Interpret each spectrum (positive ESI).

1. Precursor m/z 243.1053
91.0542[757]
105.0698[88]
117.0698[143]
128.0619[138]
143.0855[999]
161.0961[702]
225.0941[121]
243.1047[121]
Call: Likely formula C12H18O3S ([M+H]+, ion C12H19O3S+). Likely class: Benzene and substituted derivatives. Estimated probability 0.87. Retention 2.3 min.
Peak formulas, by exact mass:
  243.1047: C12H19O3S+ precursor
  225.0941: C12H17O2S+
  161.0961: C11H13O+
  143.0855: C11H11+
  128.0619: C10H8+•
  117.0698: C9H9+
  105.0698: C8H9+
  91.0542: C7H7+

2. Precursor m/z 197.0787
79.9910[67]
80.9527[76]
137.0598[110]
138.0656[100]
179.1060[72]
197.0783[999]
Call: Tentative composition C8H14NaO4+. Retention 3.1 min.

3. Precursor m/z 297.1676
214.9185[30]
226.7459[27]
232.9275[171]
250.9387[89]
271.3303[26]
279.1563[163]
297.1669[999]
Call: Reads as inorganic or metal-containing ion. Estimated probability 0.80. Retention 3.2 min.

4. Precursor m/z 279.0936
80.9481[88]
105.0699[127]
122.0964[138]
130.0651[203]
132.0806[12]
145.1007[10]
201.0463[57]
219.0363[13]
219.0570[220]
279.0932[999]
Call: Tentative composition C18H16OP+. A better scan would help confirm this. Retention 3.9 min.

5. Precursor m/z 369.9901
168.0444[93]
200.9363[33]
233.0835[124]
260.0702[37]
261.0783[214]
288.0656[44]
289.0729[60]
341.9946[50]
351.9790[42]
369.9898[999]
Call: Losses from the precursor: H2O to 351.9790, CO to 341.9946. Formula: undetermined. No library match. Retention 4.1 min.

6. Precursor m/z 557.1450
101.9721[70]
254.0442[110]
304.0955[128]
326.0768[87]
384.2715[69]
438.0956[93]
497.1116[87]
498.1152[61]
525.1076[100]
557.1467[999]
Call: Tentative composition C35H22N2NaO4+. This ion alone may not settle the call. Retention 4.5 min.

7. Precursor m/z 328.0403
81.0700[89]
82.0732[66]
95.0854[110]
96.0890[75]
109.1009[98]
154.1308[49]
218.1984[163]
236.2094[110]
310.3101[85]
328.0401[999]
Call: The ion is C18H11NNaO2S+. This ion alone may not settle the call. Retention 4.5 min.

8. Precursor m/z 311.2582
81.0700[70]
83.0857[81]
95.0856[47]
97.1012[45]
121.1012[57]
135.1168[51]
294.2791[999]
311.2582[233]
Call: The ion is C19H35O3+. Much of the strong signal is not assigned to this ion. Retention 4.5 min.

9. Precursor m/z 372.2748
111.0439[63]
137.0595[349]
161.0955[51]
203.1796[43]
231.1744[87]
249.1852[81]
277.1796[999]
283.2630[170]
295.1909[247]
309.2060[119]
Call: Tentative composition C20H38NO5+. Estimated probability 0.62. Retention 5.5 min.
Peak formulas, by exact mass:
  309.2060: C18H29O4+
  295.1909: C17H27O4+
  283.2630: C18H35O2+
  277.1796: C17H25O3+
  203.1796: C15H23+
  161.0955: C11H13O+
  137.0595: C8H9O2+
  111.0439: C6H7O2+

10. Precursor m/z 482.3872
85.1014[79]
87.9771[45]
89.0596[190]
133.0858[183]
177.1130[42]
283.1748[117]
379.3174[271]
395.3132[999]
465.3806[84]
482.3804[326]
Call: Small ions: 89.0596 C4H9O2+, 85.1014 C6H13+. Formula: undetermined. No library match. Retention 5.6 min.

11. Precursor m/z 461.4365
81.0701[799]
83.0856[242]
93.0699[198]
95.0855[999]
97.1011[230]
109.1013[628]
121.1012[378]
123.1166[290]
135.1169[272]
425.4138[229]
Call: The ion is C31H57O2+. Estimated probability 0.99. Retention 5.7 min.
Peak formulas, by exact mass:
  425.4138: C31H53+
  135.1169: C10H15+
  123.1166: C9H15+
  121.1012: C9H13+
  109.1013: C8H13+
  97.1011: C7H13+
  95.0855: C7H11+
  93.0699: C7H9+
  83.0856: C6H11+
  81.0701: C6H9+

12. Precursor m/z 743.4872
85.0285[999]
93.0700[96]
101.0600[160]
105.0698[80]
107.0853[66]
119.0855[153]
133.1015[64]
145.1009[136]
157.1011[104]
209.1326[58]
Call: Small ions: 157.1011 C12H13+, 145.1009 C11H13+, 133.1015 C10H13+, 119.0855 C9H11+, 107.0853 C8H11+, 105.0698 C8H9+, 101.0600 C5H9O2+, 93.0700 C7H9+, 85.0285 C4H5O2+. Ranked ion formulas (unconfirmed): C40H72O10P+, score 0.46; C47H67O7+, score 0.46. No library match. Retention 6.0 min.

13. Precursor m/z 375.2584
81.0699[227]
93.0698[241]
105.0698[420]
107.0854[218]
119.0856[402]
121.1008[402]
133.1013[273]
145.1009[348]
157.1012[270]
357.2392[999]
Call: Small ions: 157.1012 C12H13+, 145.1009 C11H13+, 133.1013 C10H13+, 121.1008 C9H13+, 119.0856 C9H11+, 107.0854 C8H11+, 105.0698 C8H9+, 93.0698 C7H9+, 81.0699 C6H9+. Formula: undetermined. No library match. Retention 6.2 min.

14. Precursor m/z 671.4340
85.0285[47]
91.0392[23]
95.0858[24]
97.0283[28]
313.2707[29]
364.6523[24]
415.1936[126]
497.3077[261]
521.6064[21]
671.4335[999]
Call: Small ions: 95.0858 C7H11+, 91.0392 C3H7O3+, 85.0285 C4H5O2+. Formula: undetermined. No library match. Retention 6.4 min.

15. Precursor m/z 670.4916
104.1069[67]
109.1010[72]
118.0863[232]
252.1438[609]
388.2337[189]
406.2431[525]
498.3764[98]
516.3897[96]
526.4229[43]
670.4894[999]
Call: Small ions: 118.0863 C5H12NO2+, 109.1010 C8H13+, 104.1069 C5H14NO+. Ranked ion formulas (unconfirmed): C37H68NO9+, score 0.18. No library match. Retention 6.7 min.

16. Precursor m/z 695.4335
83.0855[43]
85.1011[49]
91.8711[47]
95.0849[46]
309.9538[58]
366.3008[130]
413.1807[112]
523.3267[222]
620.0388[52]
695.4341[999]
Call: Small ions: 95.0849 C7H11+, 85.1011 C6H13+, 83.0855 C6H11+. Formula: undetermined. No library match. Retention 7.2 min.

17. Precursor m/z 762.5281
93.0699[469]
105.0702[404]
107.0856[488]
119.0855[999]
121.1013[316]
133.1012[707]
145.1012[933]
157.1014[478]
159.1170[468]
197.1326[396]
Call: Small ions: 159.1170 C12H15+, 157.1014 C12H13+, 145.1012 C11H13+, 133.1012 C10H13+, 121.1013 C9H13+, 119.0855 C9H11+, 107.0856 C8H11+, 105.0702 C8H9+, 93.0699 C7H9+. Formula: undetermined. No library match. Retention 7.5 min.

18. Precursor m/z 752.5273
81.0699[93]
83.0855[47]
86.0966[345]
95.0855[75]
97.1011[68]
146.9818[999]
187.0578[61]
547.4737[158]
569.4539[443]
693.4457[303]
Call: Small ions: 97.1011 C7H13+, 95.0855 C7H11+, 86.0966 C5H12N+, 81.0699 C6H9+. Formula: undetermined. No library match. Retention 7.6 min.

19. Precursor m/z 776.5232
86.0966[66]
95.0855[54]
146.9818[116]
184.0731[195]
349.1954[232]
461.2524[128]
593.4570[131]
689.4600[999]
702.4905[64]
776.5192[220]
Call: Small ions: 95.0855 C7H11+, 86.0966 C5H12N+. Formula: undetermined. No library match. Retention 7.6 min.

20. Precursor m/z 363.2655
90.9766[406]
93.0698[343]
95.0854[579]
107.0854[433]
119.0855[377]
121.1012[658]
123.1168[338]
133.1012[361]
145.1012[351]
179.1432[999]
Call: Small ions: 145.1012 C11H13+, 133.1012 C10H13+, 123.1168 C9H15+, 121.1012 C9H13+, 119.0855 C9H11+, 107.0854 C8H11+, 95.0854 C7H11+, 93.0698 C7H9+. Ranked ion formulas (unconfirmed): C19H40O4P+, score 0.31; C21H35N2O3+, score 0.17. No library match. Retention 8.7 min.

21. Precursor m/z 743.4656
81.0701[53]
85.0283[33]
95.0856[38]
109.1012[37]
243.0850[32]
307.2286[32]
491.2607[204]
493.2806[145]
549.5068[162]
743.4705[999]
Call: Small ions: 109.1012 C8H13+, 95.0856 C7H11+, 85.0283 C4H5O2+, 81.0701 C6H9+. Formula: undetermined. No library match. Retention 8.9 min.

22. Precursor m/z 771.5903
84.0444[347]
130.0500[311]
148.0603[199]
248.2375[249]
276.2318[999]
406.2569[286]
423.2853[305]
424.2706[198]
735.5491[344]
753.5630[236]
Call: Small ions: 130.0500 C5H8NO3+, 84.0444 C4H6NO+. Formula: undetermined. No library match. Retention 9.4 min.

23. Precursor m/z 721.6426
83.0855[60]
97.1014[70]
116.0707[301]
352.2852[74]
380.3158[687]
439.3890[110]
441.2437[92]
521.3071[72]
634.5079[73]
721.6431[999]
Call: Small ions: 116.0707 C5H10NO2+, 97.1014 C7H13+, 83.0855 C6H11+. Formula: undetermined. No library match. Retention 9.8 min.

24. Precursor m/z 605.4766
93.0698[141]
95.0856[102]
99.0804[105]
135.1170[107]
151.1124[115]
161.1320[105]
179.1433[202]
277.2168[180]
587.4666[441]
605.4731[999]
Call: Tentative composition C35H66NaO6+. This ion alone may not settle the call. Estimated probability 0.64. Retention 10.4 min.
Peak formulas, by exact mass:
  605.4731: C35H66NaO6+ precursor
  587.4666: C35H64NaO5+
  277.2168: C18H29O2+
  179.1433: C12H19O+
  161.1320: C12H17+
  151.1124: C10H15O+
  135.1170: C10H15+
  99.0804: C6H11O+
  95.0856: C7H11+
  93.0698: C7H9+

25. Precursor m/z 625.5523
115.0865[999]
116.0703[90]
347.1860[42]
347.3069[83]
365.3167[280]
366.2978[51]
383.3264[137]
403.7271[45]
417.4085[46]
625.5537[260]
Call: Likely formula C37H72N2O5 ([M+H]+, ion C37H73N2O5+). Likely class: Carboxylic acids and derivatives. Estimated probability 0.94. Retention 10.7 min.
Peak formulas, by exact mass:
  625.5537: C37H73N2O5+ precursor
  417.4085: C29H53O+
  383.3264: C22H43N2O3+
  365.3167: C22H41N2O2+
  116.0703: C5H10NO2+
  115.0865: C5H11N2O+
Structure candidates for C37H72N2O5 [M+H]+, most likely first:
  Ornithine-containing lipid, CC(C)CCCCCCCCCCCC(=O)OC(CCCCCCCCCCCC(C)C)CC(=O)NC(CCCN)C(=O)O, p=13%
  not listed, p=87%

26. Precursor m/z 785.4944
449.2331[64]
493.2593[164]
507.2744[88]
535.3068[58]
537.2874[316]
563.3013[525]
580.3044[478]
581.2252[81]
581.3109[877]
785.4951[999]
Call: Likely formula C50H64N4O4 ([M+H]+, ion C50H65N4O4+). Likely class: Tetrapyrroles and derivatives. Estimated probability 0.74. Retention 10.9 min.
Peak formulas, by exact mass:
  785.4951: C50H65N4O4+ precursor
  581.3109: C35H41N4O4+
  580.3044: C35H40N4O4+•
  563.3013: C35H39N4O3+
  535.3068: C34H39N4O2+
  507.2744: C32H35N4O2+
  493.2593: C31H33N4O2+
  449.2331: C29H29N4O+
Structure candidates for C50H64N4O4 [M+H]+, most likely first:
  CCCC1=C(C)c2cc3nc(cc4[nH]c(c5c6[nH]c(cc1n2)c(CC)c6C(O)=C5)C(CCC(=O)OCC=C(C)CCC=C(C)CCC=C(C)C)C4C)C(C)=C3C(C)O, p=26%
  CCC1=C(C)c2cc3[nH]c(c(C)c4nc(c5c6[nH]c(cc1n2)c(CC)c6C(=O)C5)C(CCC(=O)OCC=C(C)CCC=C(C)CCC=C(C)C)C4C)c(C)c3C(C)O, p=24%
  CC(C)=CCCC(C)=CCCC(C)=CCOC(=O)CCC1c2nc(cc3[nH]c(cc4nc(cc5[nH]c6c2CC(=O)c6c5C)C(CC(C)C)=C4C)c(C(C)O)c3C)C1C, p=7%
  not listed, p=43%

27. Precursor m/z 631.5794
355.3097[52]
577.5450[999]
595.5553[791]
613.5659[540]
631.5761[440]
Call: Losses from the precursor: 3 H2O to 577.5450. Ranked ion formulas (unconfirmed): C40H75N2O3+, score 0.52; C38H80O4P+, score 0.36. If right, neutral C40H74N2O3, [M+H]+. If C40H75N2O3+: peaks explained: 613.5659 C40H73N2O2+, 595.5553 C40H71N2O+, 577.5450 C40H69N2+. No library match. Retention 10.9 min.

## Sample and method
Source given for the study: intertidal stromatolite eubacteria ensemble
Mass spectrometer: Q Exactive
Preparation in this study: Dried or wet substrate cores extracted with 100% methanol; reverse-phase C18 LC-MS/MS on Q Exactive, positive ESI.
Run details: time: day 2; extract: methanol (100%); material: stromatolite substrate core; method: C18 reverse phase, positive ESI, Q Exactive; core depth: middle; setting: Lower of pool
Dataset: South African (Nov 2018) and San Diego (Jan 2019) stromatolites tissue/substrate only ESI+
